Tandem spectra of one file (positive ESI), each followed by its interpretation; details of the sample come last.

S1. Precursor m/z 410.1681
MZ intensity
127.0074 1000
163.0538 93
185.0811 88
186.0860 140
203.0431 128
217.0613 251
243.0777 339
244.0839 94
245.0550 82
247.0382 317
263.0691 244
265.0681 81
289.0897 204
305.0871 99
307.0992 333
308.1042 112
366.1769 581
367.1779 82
Neutral losses: CO2 to 366.1769. No confident formula. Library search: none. Retention time: 1.5 min.

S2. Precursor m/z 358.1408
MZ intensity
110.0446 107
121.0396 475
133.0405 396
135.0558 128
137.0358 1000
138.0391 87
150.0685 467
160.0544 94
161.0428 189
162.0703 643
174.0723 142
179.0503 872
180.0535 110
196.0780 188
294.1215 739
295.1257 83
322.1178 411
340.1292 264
Neutral losses: H2O to 340.1292, 2 H2O to 322.1178. No confident formula. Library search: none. Retention time: 0.8 min.

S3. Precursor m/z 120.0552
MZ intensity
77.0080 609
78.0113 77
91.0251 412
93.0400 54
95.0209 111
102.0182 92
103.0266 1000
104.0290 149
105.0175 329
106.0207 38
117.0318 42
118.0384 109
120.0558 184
No confident formula. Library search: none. Retention time: 0.6 min.

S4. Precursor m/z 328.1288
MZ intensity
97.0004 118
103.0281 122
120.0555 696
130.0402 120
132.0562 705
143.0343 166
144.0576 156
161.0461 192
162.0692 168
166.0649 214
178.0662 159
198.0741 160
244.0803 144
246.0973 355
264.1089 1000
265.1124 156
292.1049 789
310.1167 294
Neutral losses: H2O to 310.1167. Fragments with one fitting formula: 120.0555 C6H6N3+. No confident formula. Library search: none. Retention time: 0.7 min.

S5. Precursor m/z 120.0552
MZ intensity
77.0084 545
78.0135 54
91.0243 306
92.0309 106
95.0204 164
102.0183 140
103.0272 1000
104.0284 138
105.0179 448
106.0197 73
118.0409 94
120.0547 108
Neutral losses: NH3 to 103.0272. No confident formula. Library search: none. Retention time: 0.6 min.

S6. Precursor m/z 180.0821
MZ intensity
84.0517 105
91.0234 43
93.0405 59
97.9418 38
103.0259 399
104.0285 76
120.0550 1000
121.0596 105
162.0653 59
No confident formula. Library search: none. Retention time: 1.7 min.

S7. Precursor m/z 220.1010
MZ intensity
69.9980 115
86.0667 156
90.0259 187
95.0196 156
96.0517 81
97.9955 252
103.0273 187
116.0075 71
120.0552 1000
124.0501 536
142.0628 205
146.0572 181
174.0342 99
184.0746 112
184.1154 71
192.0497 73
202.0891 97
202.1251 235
No confident formula. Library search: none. Retention time: 0.7 min.

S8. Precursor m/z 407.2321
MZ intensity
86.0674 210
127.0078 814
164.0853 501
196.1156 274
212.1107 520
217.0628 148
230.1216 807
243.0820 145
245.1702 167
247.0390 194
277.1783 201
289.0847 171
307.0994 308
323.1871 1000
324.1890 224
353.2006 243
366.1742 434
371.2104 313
Neutral losses: 2 H2O to 371.2104, 3 H2O to 353.2006. No confident formula. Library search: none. Retention time: 2.3 min.

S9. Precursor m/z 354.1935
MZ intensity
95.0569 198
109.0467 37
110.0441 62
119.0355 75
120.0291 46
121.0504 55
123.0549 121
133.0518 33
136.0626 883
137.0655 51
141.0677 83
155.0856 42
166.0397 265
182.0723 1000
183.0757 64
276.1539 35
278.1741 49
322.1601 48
No confident formula. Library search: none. Retention time: 2.2 min.

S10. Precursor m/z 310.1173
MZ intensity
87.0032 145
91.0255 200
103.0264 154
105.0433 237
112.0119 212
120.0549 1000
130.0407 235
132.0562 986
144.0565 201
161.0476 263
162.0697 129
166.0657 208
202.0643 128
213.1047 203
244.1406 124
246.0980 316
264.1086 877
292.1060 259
Neutral losses: H2O to 292.1060. Fragments with one fitting formula: 120.0549 C6H6N3+. No confident formula. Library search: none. Retention time: 0.6 min.

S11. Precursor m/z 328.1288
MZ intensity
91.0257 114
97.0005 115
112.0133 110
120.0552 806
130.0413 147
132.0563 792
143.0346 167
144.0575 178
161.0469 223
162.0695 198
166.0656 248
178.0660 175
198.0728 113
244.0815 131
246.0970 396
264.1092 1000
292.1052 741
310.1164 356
Neutral losses: H2O to 310.1164. Fragments with one fitting formula: 120.0552 C6H6N3+. No confident formula. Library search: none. Retention time: 0.6 min.

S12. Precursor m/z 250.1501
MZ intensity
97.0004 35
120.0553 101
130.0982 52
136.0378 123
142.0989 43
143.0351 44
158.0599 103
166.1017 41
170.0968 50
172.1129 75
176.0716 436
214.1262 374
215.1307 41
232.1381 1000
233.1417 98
Neutral losses: H2O to 232.1381. No confident formula. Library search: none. Retention time: 0.6 min.

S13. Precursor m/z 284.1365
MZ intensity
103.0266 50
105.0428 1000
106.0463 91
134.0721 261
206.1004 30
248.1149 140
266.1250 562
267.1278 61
Neutral losses: H2O to 266.1250, 2 H2O to 248.1149. No confident formula. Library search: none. Retention time: 0.8 min.

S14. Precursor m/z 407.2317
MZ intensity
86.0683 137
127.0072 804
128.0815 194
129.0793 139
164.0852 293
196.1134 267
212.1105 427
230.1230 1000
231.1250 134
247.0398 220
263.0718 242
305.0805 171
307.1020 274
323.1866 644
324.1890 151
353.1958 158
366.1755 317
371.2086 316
Neutral losses: 2 H2O to 371.2086. Fragments with one fitting formula: 128.0815 C5H10N3O+. No confident formula. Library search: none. Retention time: 2.2 min.

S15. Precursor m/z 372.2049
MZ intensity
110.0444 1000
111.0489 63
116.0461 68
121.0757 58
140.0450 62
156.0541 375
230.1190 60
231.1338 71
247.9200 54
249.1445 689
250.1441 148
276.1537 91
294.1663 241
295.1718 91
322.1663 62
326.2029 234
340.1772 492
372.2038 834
Neutral losses: CH4O to 340.1772. Fragments with one fitting formula: 140.0450 C5H6N3O2+, 121.0757 C7H9N2+. No confident formula. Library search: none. Retention time: 1.2 min.

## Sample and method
Species named by the depositors: Several mushrooms species
Acquired on: impact HD
Setting: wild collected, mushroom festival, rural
Material: mushroom fruiting body tissue
Extract: methanol
Data set: Mount Pisgah Mushrooms 2019 Samples
